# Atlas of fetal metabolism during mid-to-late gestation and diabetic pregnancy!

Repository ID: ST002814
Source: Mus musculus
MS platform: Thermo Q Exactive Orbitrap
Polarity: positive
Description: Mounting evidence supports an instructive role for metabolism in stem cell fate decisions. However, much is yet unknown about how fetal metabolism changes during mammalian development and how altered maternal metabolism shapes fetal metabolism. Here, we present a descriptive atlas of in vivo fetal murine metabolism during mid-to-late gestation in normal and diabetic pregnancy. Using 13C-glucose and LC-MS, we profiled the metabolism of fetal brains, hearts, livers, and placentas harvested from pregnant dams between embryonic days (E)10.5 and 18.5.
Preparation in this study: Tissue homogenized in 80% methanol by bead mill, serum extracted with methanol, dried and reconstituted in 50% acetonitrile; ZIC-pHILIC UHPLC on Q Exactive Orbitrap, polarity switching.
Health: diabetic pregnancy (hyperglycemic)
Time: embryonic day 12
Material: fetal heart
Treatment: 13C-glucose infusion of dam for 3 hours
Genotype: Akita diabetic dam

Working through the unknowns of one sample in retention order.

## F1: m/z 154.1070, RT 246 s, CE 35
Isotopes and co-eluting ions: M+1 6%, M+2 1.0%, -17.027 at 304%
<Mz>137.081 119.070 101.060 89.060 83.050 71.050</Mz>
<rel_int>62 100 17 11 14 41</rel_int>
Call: [M+NH4]+ of C5H12O4, probably Pentaerythritol, OCC(CO)(CO)CO.
Structure candidates for C5H12O4 [M+NH4]+, most likely first: Pentaerythritol, OCC(CO)(CO)CO (74%); 2-Methylerythritol, CC(O)(CO)C(O)CO (3%); other (23%)
Peak formulas, by exact mass: 71.050 C4H7O+ (CH9NO3 lost); 83.050 C5H7O+ (H9NO3 lost); 89.060 C4H9O2+ (CH7NO2 lost); 101.060 C5H9O2+ (2 H2O + NH3 lost); 119.070 C5H11O3+ (H2O + NH3 lost); 137.081 C5H13O4+ (NH3 lost)

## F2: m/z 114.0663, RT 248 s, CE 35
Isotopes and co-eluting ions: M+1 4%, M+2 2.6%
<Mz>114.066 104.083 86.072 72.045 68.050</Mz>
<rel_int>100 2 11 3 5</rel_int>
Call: [M+H]+ of C4H7N3O; best candidate, uncertain: Creatinine, CN1CC(=O)NC1=N.
Structure candidates, most likely first: Creatinine, CN1CC(=O)NC1=N as [M+H]+ (59%); Creatine, CN(CC(=O)O)C(=N)N as [M+H-H2O]+ (5%); other (36%)
Peak formulas, by exact mass: 72.045 C3H6NO+ (CH2N2 lost); 86.072 C3H8N3+ (CO lost); 114.066 C4H8N3O+ (precursor)

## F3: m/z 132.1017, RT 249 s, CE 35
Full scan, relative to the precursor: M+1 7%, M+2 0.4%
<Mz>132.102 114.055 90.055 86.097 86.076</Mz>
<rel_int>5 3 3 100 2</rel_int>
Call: C6H14NO2+; most likely C6H13NO2 as [M+H]+. No structure assigned.
Structure candidates for C6H13NO2 [M+H]+, most likely first: Isoleucine, CCC(C)C(N)C(=O)O (27%); Leucine, CC(C)CC(N)C(=O)O (5%); 3-aminopentan-3-yl formate, CCC(N)(CC)OC=O (3%); other (65%)
Peak formulas, by exact mass: 86.097 C5H12N+ (CH2O2 lost); 132.102 C6H14NO2+ (precursor)

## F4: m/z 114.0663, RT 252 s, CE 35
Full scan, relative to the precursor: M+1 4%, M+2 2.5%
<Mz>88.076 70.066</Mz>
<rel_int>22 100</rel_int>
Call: Composition C4H8N3O+; not identified further. This scan alone may not settle the call.

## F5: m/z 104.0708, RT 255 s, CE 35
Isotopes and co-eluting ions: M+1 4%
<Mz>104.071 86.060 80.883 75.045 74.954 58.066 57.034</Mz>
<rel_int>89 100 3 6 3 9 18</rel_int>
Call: [M+H]+ of C4H9NO2; a weak lead is 3-aminoisobutanoic acid, CC(CN)C(=O)O or something close to it.
Structure candidates for C4H9NO2 [M+H]+, most likely first: 3-aminoisobutanoic acid, CC(CN)C(=O)O (40%); other (60%)
Peak formulas, by exact mass: 57.034 C3H5O+ (CH5NO lost); 58.066 C3H8N+ (CH2O2 lost); 75.045 C3H7O2+ (CH3N lost); 86.060 C4H8NO+ (H2O lost); 104.071 C4H10NO2+ (precursor)

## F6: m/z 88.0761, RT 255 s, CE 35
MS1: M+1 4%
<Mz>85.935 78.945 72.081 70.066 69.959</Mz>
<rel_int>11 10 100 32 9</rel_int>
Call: Losses from the precursor: H2O to 70.066. By mass alone: 72.081 C4H10N+, 70.066 C4H8N+. Commonly read as 70.066 (proline immonium), though other structures fit. Tentative formulas, best first: C4H10NO+, score 0.64. Top candidate: [M+H]+ of C4H9NO.

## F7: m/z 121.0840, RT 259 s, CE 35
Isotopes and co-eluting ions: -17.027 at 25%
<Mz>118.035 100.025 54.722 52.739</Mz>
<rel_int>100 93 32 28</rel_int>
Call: Tentative composition C8H10N+. What was isolated is the M+1 isotope of that ion.

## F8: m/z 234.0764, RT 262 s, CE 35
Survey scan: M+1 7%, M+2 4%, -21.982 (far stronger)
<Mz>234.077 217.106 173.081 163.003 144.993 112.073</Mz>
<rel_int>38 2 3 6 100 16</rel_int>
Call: C7H17NNaO4S+; most likely C7H17NO4S as [M+Na]+. No structure assigned.
Structure candidates for C7H17NO4S [M+Na]+, most likely first: C[N+](C)(CCO)CCCS(=O)(=O)[O-] (32%); other (68%)
Peak formulas, by exact mass: 112.073 C4H11NNaO+; 144.993 C3H6NaO3S+ (C4H11NO lost); 163.003 C3H8NaO4S+ (C4H9N lost); 234.077 C7H17NNaO4S+ (precursor)

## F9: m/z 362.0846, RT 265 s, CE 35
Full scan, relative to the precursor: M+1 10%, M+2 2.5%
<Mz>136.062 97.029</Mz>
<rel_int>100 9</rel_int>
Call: [M+H]+ of C11H16N5O7P; best candidate, uncertain: COP(=O)(O)OCC1OC(n2cnc3c(N)ncnc32)C(O)C1O.
Structure candidates for C11H16N5O7P [M+H]+, most likely first: COP(=O)(O)OCC1OC(n2cnc3c(N)ncnc32)C(O)C1O (69%); other (31%)
Peak formulas, by exact mass: 97.029 C5H5O2+; 136.062 C5H6N5+

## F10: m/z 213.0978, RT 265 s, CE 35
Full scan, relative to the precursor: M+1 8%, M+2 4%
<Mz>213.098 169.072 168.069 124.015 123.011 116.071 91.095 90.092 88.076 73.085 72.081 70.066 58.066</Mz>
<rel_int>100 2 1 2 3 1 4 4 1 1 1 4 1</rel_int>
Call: Composition C7H18NO4S+; not identified further. What was isolated is the M+1 isotope of that ion.

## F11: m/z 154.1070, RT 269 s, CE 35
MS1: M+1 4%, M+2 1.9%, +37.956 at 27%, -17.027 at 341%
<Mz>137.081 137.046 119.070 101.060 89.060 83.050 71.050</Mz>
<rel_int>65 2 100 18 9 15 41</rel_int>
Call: [M+NH4]+ of C5H12O4, probably Pentaerythritol, OCC(CO)(CO)CO.
Structure candidates for C5H12O4 [M+NH4]+, most likely first: Pentaerythritol, OCC(CO)(CO)CO (74%); 2-Methylerythritol, CC(O)(CO)C(O)CO (3%); other (23%)
Peak formulas, by exact mass: 71.050 C4H7O+ (CH9NO3 lost); 83.050 C5H7O+ (H9NO3 lost); 89.060 C4H9O2+ (CH7NO2 lost); 101.060 C5H9O2+ (2 H2O + NH3 lost); 119.070 C5H11O3+ (H2O + NH3 lost); 137.081 C5H13O4+ (NH3 lost)

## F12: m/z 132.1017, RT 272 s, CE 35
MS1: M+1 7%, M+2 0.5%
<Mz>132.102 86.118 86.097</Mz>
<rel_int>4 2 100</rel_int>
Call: C6H14NO2+; most likely C6H13NO2 as [M+H]+. No structure assigned.
Structure candidates for C6H13NO2 [M+H]+, most likely first: Leucine, CC(C)CC(N)C(=O)O (32%); Norleucine, CCCCC(N)C(=O)O (13%); other (55%)
Peak formulas, by exact mass: 86.097 C5H12N+ (CH2O2 lost); 132.102 C6H14NO2+ (precursor)

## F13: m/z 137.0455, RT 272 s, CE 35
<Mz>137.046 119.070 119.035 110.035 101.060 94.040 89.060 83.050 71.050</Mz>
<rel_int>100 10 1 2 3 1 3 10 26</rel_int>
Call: Composition C5H5N4O+; not identified further. The spectrum may be mixed.

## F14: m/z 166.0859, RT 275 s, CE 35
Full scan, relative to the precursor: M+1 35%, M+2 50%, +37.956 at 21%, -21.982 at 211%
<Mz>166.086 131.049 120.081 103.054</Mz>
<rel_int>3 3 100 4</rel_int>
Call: Losses from the precursor: CH2O2 to 120.081. By mass alone: 120.081 C8H10N+. Commonly read as 120.081 (phenylalanine immonium), though other structures fit.

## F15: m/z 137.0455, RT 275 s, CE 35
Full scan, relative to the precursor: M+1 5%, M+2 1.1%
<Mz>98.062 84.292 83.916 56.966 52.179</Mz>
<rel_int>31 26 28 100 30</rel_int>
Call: Tentative composition C5H5N4O+. Much of the strong signal is not assigned to this ion.
